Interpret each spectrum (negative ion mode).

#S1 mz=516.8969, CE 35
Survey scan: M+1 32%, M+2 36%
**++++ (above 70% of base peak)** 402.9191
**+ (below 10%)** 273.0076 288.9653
Reads as inorganic or metal-containing ion. A better scan would help confirm this. Observed at 9.8 min.

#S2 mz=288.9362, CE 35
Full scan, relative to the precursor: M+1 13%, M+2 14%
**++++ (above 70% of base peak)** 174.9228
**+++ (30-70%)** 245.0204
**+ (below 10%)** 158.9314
Reads as inorganic or metal-containing ion. Observed at 9.7 min.

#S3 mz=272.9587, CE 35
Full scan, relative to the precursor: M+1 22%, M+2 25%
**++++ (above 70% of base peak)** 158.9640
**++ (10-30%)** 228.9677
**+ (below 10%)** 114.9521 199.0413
Reads as inorganic or metal-containing ion. A better scan would help confirm this. Observed at 9.7 min.

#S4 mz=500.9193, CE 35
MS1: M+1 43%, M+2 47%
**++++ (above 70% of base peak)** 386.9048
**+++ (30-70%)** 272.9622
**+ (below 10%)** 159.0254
Reads as inorganic or metal-containing ion. A better scan would help confirm this. Observed at 9.8 min.

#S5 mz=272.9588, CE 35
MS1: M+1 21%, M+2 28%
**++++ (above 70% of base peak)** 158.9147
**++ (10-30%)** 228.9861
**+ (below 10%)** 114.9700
Reads as inorganic or metal-containing ion. Observed at 9.7 min.

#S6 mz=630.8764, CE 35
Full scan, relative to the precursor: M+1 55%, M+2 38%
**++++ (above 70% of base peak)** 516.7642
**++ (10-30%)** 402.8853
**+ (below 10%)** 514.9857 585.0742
Reads as inorganic or metal-containing ion. Observed at 9.7 min.

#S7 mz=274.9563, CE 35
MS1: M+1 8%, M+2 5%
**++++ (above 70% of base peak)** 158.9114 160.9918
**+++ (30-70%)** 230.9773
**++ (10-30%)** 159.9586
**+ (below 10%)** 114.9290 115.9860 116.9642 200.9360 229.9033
Reads as inorganic or metal-containing ion. Observed at 9.8 min.

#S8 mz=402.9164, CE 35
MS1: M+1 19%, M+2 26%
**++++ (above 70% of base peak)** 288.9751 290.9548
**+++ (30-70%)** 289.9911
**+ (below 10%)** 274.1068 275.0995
Reads as inorganic or metal-containing ion. A better scan would help confirm this. Observed at 9.6 min.

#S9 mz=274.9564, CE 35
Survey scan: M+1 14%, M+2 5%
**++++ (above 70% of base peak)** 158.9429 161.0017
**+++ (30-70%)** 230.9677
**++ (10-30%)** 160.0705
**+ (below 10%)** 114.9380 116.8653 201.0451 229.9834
Reads as inorganic or metal-containing ion. Observed at 9.8 min.

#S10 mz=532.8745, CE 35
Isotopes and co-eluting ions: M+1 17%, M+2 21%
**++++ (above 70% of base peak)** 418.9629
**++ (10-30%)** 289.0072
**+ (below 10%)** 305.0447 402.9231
Reads as inorganic or metal-containing ion. Observed at 9.5 min.

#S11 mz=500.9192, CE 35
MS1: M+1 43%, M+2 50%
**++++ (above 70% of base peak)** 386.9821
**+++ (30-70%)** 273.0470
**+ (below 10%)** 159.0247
Reads as inorganic or metal-containing ion. A better scan would help confirm this. Observed at 9.7 min.

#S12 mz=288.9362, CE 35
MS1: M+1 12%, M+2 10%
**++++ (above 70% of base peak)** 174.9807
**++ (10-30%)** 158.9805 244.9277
Reads as inorganic or metal-containing ion. Observed at 9.7 min.

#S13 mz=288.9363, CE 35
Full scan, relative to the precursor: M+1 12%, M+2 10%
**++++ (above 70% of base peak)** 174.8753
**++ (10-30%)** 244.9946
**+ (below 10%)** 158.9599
Reads as inorganic or metal-containing ion. Observed at 9.7 min.

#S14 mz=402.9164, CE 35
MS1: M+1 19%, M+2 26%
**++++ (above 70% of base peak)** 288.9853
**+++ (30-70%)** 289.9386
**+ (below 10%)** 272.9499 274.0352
Reads as inorganic or metal-containing ion. Observed at 9.6 min.

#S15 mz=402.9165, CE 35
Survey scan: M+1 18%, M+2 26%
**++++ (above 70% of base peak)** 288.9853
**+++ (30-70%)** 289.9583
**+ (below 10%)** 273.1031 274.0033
Reads as inorganic or metal-containing ion. Observed at 9.6 min.

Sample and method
Listed for the study as a whole: Petroselinum crispum, blank sample
Acquired on: LTQ-FT (Thermo Fisher Scientific)
Sample: cultivar: Paramount; organism: Petroselinum crispum; tissue: shoot; treatment: cultivation shelf grown, 34S labeled
Project: LC-MS analysis of parsley
Accession: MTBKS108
